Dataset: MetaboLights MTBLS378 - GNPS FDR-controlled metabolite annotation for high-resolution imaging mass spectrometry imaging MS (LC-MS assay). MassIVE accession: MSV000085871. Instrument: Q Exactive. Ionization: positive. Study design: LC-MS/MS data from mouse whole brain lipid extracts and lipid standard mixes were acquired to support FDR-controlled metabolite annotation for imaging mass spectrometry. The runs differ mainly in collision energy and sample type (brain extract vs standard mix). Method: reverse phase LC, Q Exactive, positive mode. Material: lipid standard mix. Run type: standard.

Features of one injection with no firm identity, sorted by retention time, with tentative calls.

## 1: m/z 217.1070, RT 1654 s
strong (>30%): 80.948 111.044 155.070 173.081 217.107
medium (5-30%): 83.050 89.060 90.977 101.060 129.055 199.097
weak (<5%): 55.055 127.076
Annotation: Likely formula C10H16O5 ([M+H]+, ion C10H17O5+). (p = 0.78).
Structure candidates, most likely first: Lactone G (AA-DEG), O=C1CCCCC(=O)OCCOCCO1 as [M+H]+: 29%; bis(2-hydroxyethyl) hexanedioate, O=C(CCCCC(=O)OCCO)OCCO as [M+H-H2O]+: 5%; not listed: 66%
Annotated peaks: 217.107: C10H17O5+ precursor; 199.097: C10H15O4+ (H2O lost); 173.081: C8H13O4+ (C2H4O lost); 155.070: C8H11O3+ (C2H6O2 lost); 129.055: C6H9O3+ (C4H8O2 lost); 111.044: C6H7O2+; 101.060: C5H9O2+; 89.060: C4H9O2+; 83.050: C5H7O+

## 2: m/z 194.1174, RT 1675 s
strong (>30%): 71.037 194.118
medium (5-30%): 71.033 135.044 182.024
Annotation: Tentative composition C11H16NO2+. (p = 0.73).
Structure candidates for C11H16NO2 [M]+, most likely first: trimethyl-(2-oxo-2-phenoxyethyl)azanium, C[N+](C)(C)CC(=O)Oc1ccccc1: 12%; not listed: 88%
Annotated peaks: 194.118: C11H16NO2+ precursor; 135.044: C8H7O2+ (C3H9N lost)

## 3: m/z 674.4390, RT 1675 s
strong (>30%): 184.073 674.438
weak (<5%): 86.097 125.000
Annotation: Tentative composition C35H65NO9P+. Class: Glycerophospholipids. (p = 0.90).
Annotated peaks: 674.438: C35H65NO9P+ precursor; 86.097: C5H12N+

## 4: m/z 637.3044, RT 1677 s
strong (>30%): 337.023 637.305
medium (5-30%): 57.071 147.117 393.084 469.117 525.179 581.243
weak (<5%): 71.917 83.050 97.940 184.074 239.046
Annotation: Tentative composition C33H51O8P2+.

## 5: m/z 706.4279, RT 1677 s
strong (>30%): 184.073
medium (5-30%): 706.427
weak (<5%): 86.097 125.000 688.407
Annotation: Tentative composition C35H65NO11P+.
Annotated peaks: 706.427: C35H65NO11P+ precursor; 86.097: C5H12N+

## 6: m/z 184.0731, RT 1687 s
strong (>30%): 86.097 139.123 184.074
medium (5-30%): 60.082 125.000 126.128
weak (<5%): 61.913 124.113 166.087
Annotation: Composition C5H15NO4P+; not identified further. This scan alone may not settle the call.

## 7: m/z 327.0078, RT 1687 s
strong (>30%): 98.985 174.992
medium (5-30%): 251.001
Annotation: Tentative composition C9H19Cl3O4P+. (p = 0.80).
Structure candidates for C9H18Cl3O4P [M+H]+, most likely first: Tris(2-chloropropyl) phosphate, CC(Cl)COP(=O)(OCC(C)Cl)OCC(C)Cl: 19%; Tris(1-chloro-2-propyl)phosphate, CC(CCl)OP(=O)(OC(C)CCl)OC(C)CCl: 17%; bis(1-chloropropan-2-yl) 2-chloropropyl phosphate, CC(Cl)COP(=O)(OC(C)CCl)OC(C)CCl: 6%; 1-chloropropan-2-yl bis(2-chloropropyl) phosphate, CC(Cl)COP(=O)(OCC(C)Cl)OC(C)CCl: 4%; Tris(3-chloropropyl) phosphate, O=P(OCCCCl)(OCCCCl)OCCCCl: 4%; not listed: 50%

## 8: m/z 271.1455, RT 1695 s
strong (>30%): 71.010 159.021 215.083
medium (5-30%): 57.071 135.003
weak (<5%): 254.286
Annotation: Likely formula C14H23O3P ([M+H]+, ion C14H24O3P+). (p = 0.84).
Structure candidates for C14H23O3P [M+H]+, most likely first: (2,4-ditert-butylphenyl) dihydrogen phosphite, CC(C)(C)c1ccc(OP(O)O)c(C(C)(C)C)c1: 19%; not listed: 81%
Annotated peaks: 215.083: C10H16O3P+ (C4H8 lost); 159.021: C6H8O3P+; 57.071: C4H9+

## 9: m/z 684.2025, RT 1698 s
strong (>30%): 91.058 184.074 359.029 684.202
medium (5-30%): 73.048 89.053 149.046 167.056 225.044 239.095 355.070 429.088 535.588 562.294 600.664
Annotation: Reads as siloxane background ion. (p = 0.95)

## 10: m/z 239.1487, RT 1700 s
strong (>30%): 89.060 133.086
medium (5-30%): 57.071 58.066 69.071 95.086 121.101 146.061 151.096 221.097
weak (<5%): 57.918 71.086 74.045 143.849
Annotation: Likely pentaethylene glycol, OCCOCCOCCOCCOCCO or a close isomer (C10H22O6, [M+H]+). Class: Organooxygen compounds. (p = 0.80).
Structure candidates for C10H22O6 [M+H]+, most likely first: pentaethylene glycol, OCCOCCOCCOCCOCCO: 49%; not listed: 51%
Annotated peaks: 151.096: C6H15O4+ (C4H8O2 lost); 133.086: C6H13O3+; 121.101: C9H13+; 95.086: C7H11+; 89.060: C4H9O2+; 71.086: C5H11+; 69.071: C5H9+; 57.071: C4H9+

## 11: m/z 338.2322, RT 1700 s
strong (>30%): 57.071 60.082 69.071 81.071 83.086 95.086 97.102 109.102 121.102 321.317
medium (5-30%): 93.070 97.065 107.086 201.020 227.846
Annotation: Composition C19H32NO4+; not identified further. (p = 0.92).
Annotated peaks: 121.102: C9H13+; 109.102: C8H13+; 107.086: C8H11+; 97.102: C7H13+; 97.065: C6H9O+; 95.086: C7H11+; 93.070: C7H9+; 83.086: C6H11+; 81.071: C6H9+; 69.071: C5H9+; 57.071: C4H9+

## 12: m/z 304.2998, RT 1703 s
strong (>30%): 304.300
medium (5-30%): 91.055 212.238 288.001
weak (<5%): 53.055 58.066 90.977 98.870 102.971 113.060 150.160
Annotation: Tentatively Benzododecinium, CCCCCCCCCCCC[N+](C)(C)Cc1ccccc1 or a related isomer (C21H38N, [M]+). The call may need more than this one scan. (p = 0.59).
Structure candidates for C21H38N [M]+, most likely first: Benzododecinium, CCCCCCCCCCCC[N+](C)(C)Cc1ccccc1: 59%; not listed: 41%
Annotated peaks: 304.300: C21H38N+ precursor; 212.238: C14H30N+ (C7H8 lost); 91.055: C7H7+; 58.066: C3H8N+

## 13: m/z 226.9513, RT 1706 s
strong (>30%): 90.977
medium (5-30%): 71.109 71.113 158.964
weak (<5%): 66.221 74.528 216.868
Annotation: Reads as inorganic or metal-containing ion. This scan alone may not settle the call. (p = 0.78)

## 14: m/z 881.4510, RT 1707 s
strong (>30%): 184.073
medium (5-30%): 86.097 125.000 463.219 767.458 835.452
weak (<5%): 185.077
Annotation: Neutral losses: CH2O2 to 835.452. Low-mass fragments fit 86.097 C5H12N+. No confident formula. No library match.

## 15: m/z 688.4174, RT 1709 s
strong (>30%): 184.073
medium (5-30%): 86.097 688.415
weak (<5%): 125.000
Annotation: Likely formula C35H62NO10P ([M+H]+, ion C35H63NO10P+). (p = 0.84).
Annotated peaks: 688.415: C35H63NO10P+ precursor; 86.097: C5H12N+
